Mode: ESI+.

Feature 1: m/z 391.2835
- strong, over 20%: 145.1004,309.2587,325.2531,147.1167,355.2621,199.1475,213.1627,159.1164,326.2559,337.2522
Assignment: [M+H]+ of C24H38O4; best candidate, uncertain: 12-Ketolithocholic acid, CC(CCC(=O)O)C1CCC2C3CCC4CC(O)CCC4(C)C3CC(=O)C12C. Likely class: Steroids and steroid derivatives. Estimated probability 0.51. Elutes at 477 s.
Possible structures for C24H38O4 [M+H]+ (probability): 12-Ketolithocholic acid, CC(CCC(=O)O)C1CCC2C3CCC4CC(O)CCC4(C)C3CC(=O)C12C 0.51; 7beta-Hydroxy-12-oxo-5beta-cholan-24-oic Acid, CC(CCC(=O)O)C1CCC2C3C(O)CC4CCCCC4(C)C3CC(=O)C12C 0.04; not listed 0.45

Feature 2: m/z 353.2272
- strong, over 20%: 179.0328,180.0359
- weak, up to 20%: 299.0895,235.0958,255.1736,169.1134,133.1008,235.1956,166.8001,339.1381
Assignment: By mass alone: 133.1008 C10H13+. Elutes at 406 s.

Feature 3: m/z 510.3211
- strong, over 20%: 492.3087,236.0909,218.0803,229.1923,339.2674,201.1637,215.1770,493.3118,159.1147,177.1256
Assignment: Fragments: 492.3087 C31H42NO4+, 339.2674 C24H35O+, 236.0909 C12H14NO4+, 218.0803 C12H12NO3+. Best ion formula, uncertain: C31H44NO5+. Estimated probability 0.70. Elutes at 485 s.
Possible structures for C31H45NO6 [M+H-H2O]+ (probability): CC(CCC(=O)Nc1ccc(O)c(C(=O)O)c1)C1CCC2C3CCC4CC(O)CCC4(C)C3CC(O)C12C (in silico) 0.20; not listed 0.80

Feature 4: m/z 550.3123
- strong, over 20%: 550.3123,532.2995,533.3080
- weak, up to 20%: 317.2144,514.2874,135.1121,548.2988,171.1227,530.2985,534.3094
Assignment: The ion is C31H45NNaO6+. This ion alone may not settle the call. Elutes at 487 s.

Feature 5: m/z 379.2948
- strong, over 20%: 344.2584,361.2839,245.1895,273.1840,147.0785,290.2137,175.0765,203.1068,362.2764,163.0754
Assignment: Main product ions: 361.2839 C22H37N2O2+, 344.2584 C22H34NO2+, 245.1895 C17H25O+, 203.1068 C13H15O2+. Best ion formula, uncertain: C22H39N2O3+. Elutes at 387 s.

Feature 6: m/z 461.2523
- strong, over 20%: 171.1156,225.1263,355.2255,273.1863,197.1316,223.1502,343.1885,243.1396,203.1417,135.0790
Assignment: Peaks explained: 355.2255 C23H31O3+, 225.1263 C16H17O+, 171.1156 C13H15+. Best ion formula, uncertain: C26H37O7+. Estimated probability 0.88. Elutes at 389 s.

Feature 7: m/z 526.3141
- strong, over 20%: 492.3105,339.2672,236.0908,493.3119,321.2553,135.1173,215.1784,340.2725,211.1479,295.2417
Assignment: Candidate ion formulas, none certain: C31H44NO6+, score 0.32. By mass alone: 135.1173 C10H15+. Elutes at 488 s.

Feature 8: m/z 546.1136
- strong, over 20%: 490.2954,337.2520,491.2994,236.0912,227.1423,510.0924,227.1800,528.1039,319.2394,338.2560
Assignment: Assigned ions: 528.1039 C27H18N3O9+, 510.0924 C27H16N3O8+. C27H20N3O10+; most likely C27H19N3O10 as [M+H]+. No structure assigned. Much of the strong signal is not assigned to this ion. Elutes at 449 s.

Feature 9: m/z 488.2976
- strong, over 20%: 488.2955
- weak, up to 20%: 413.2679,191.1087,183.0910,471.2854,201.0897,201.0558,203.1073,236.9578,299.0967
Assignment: The ion is C26H43NNaO6+. A better scan would help confirm this. Much of the strong signal is not assigned to this ion. Elutes at 386 s.

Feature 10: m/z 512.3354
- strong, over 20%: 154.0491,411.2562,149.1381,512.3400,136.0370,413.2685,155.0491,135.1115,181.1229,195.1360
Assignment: The ion is C31H46NO5+. A better scan would help confirm this. Elutes at 475 s.

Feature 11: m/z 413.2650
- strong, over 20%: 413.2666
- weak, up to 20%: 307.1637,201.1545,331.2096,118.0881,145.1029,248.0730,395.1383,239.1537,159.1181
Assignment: Best ion formula, uncertain: C24H38NaO4+. A better scan would help confirm this. Elutes at 450 s.

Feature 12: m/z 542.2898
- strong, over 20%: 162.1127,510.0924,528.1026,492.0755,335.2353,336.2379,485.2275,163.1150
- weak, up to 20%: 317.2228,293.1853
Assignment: By mass alone: 162.1127 C7H16NO3+. Elutes at 422 s.

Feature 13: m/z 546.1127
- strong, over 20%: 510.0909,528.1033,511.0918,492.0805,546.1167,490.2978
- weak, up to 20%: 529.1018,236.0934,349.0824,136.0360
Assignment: Assigned ions: 528.1033 C27H18N3O9+, 510.0909 C27H16N3O8+. Best ion formula, uncertain: C27H20N3O10+. Estimated probability 0.53. Elutes at 416 s.

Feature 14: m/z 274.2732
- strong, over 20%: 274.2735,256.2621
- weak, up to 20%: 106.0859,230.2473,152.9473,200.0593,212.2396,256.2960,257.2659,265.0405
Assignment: Assigned ions: 256.2621 C16H34NO+, 230.2473 C14H32NO+, 106.0859 C4H12NO2+. Best ion formula, uncertain: C16H36NO2+. Estimated probability 0.81. Elutes at 424 s.

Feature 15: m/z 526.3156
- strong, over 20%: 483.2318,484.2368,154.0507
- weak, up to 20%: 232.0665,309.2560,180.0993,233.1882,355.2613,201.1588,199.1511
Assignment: Best ion formula, uncertain: C31H44NO6+. This ion alone may not settle the call. Much of the strong signal is not assigned to this ion. Elutes at 390 s.

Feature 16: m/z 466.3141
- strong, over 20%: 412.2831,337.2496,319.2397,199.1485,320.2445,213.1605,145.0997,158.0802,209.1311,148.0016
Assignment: Fragments: 412.2831 C26H38NO3+, 337.2496 C24H33O+, 319.2397 C24H31+, 199.1485 C15H19+, 158.0802 C7H12NO3+, 145.0997 C11H13+. Likely glycocholic acid, CC(CCC(=O)NCC(=O)O)C1CCC2C3C(O)CC4CC(O)CCC4(C)C3CC(O)C12C (C26H43NO6, [M+H]+). Likely class: Steroids and steroid derivatives. Estimated probability 0.71. Elutes at 394 s.
Possible structures for C26H43NO6 [M+H]+ (probability): glycocholic acid, CC(CCC(=O)NCC(=O)O)C1CCC2C3C(O)CC4CC(O)CCC4(C)C3CC(O)C12C 0.71; CC(CCC(=O)NCC(=O)O)C1CCC2C3(O)CCC4CC(O)CCC4(C)C3CC(O)C12C 0.06; not listed 0.23

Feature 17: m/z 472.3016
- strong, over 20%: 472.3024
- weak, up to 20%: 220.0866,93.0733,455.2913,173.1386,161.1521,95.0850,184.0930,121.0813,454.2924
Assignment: Best ion formula, uncertain: C26H43NNaO5+. A better scan would help confirm this. Elutes at 443 s.

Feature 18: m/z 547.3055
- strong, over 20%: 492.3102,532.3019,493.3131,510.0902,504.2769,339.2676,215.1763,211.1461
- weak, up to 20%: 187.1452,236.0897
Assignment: Unassigned. Elutes at 525 s.

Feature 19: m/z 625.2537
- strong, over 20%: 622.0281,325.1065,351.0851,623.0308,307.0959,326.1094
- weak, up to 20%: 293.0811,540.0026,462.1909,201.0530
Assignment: Fragment formulas: 351.0851 C20H15O6+, 325.1065 C19H17O5+. The ion is C36H37N2O8+. Elutes at 397 s.

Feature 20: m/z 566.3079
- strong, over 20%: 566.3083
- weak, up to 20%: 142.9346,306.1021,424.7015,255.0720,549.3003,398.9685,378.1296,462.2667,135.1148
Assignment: Best ion formula, uncertain: C31H45NNaO7+. A better scan would help confirm this. Elutes at 454 s.

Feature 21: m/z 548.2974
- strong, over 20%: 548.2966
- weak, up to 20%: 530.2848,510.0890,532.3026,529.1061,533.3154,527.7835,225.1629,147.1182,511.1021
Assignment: Precursor loses H2O to 530.2848. Elutes at 495 s.

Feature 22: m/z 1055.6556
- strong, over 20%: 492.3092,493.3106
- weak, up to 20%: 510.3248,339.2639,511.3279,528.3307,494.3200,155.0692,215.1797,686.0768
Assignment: C62H91N2O12+; most likely C31H45NO6 as [2M+H]+. No structure assigned. Likely class: Steroids and steroid derivatives. This ion alone may not settle the call. Estimated probability 0.80. Elutes at 491 s.

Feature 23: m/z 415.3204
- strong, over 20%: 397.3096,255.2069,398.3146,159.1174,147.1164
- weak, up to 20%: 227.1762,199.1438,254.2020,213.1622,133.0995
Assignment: Peaks explained: 397.3096 C27H41O2+, 213.1622 C16H21+, 147.1164 C11H15+, 133.0995 C10H13+. Likely trihydroxycholestanoic acid, CC(CCCC(C)C1CCC2C3C(O)CC4CC(O)CCC4(C)C3CC(O)C12C)C(=O)O or a close isomer (C27H46O5, [M+H-2H2O]+). Estimated probability 0.74. Elutes at 509 s.
Possible structures for C27H46O5 [M+H-2H2O]+ (probability): trihydroxycholestanoic acid, CC(CCCC(C)C1CCC2C3C(O)CC4CC(O)CCC4(C)C3CC(O)C12C)C(=O)O 0.21; CC(CCCC(C)C1CC(O)C2C3C(O)CC4CC(O)CCC4(C)C3CCC12C)C(=O)O 0.04; CCC1C(O)C2C(CC(O)C3(C)C(C(C)CC(C)C(=O)O)CCC23)C2(C)CCC(O)CC12 0.03; not listed 0.72

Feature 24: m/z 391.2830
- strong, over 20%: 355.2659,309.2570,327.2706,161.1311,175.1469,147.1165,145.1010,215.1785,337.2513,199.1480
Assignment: Peaks explained: 309.2570 C23H33+, 175.1469 C13H19+, 161.1311 C12H17+. The ion is C24H39O4+. Likely class: Steroids and steroid derivatives. Estimated probability 1.00. Elutes at 447 s.

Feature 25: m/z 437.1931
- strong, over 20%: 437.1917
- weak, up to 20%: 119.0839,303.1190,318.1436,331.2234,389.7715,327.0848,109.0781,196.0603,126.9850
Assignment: Best ion formula, uncertain: C24H30NaO6+. A better scan would help confirm this. Elutes at 479 s.

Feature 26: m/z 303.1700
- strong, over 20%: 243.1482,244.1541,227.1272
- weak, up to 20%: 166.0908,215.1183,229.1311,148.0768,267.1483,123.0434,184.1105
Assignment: Peaks explained: 267.1483 C17H19N2O+, 243.1482 C15H19N2O+, 229.1311 C14H17N2O+, 215.1183 C13H15N2O+. C17H23N2O3+; most likely C17H22N2O3 as [M+H]+. No structure assigned. Estimated probability 0.84. Elutes at 388 s.

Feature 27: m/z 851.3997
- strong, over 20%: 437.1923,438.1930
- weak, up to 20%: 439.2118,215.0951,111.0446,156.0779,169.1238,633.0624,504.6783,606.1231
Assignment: Best ion formula, uncertain: C48H60NaO12+. This ion alone may not settle the call. Estimated probability 0.57. Elutes at 483 s.

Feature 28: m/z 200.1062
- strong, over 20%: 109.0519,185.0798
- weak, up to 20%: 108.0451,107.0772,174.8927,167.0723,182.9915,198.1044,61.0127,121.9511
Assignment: C13H14NO+; most likely C13H13NO as [M+H]+. No structure assigned. Elutes at 411 s.

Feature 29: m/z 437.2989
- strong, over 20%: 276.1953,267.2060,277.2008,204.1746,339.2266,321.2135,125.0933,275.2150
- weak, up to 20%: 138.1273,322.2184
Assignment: Best ion formula, uncertain: C24H41N2O5+. A better scan would help confirm this. Estimated probability 0.84. Elutes at 429 s.

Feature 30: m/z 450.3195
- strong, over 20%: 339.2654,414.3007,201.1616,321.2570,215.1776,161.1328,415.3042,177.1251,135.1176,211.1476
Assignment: Fragment formulas: 414.3007 C26H40NO3+, 339.2654 C24H35O+. Likely Glycoursodeoxycholic acid, CC(CCC(=O)NCC(=O)O)C1CCC2C3C(O)CC4CC(O)CCC4(C)C3CCC12C (C26H43NO5, [M+H]+). Likely class: Steroids and steroid derivatives. Estimated probability 0.80. Elutes at 436 s.
Possible structures for C26H43NO5 [M+H]+ (probability): Glycoursodeoxycholic acid, CC(CCC(=O)NCC(=O)O)C1CCC2C3C(O)CC4CC(O)CCC4(C)C3CCC12C 0.80; glycodeoxycholic acid, CC(CCC(=O)NCC(=O)O)C1CCC2C3CCC4CC(O)CCC4(C)C3CC(O)C12C 0.03; not listed 0.17

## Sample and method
Listed for the study as a whole: Homo sapiens, Rattus norvegicus
Acquired on: maXis
Preparation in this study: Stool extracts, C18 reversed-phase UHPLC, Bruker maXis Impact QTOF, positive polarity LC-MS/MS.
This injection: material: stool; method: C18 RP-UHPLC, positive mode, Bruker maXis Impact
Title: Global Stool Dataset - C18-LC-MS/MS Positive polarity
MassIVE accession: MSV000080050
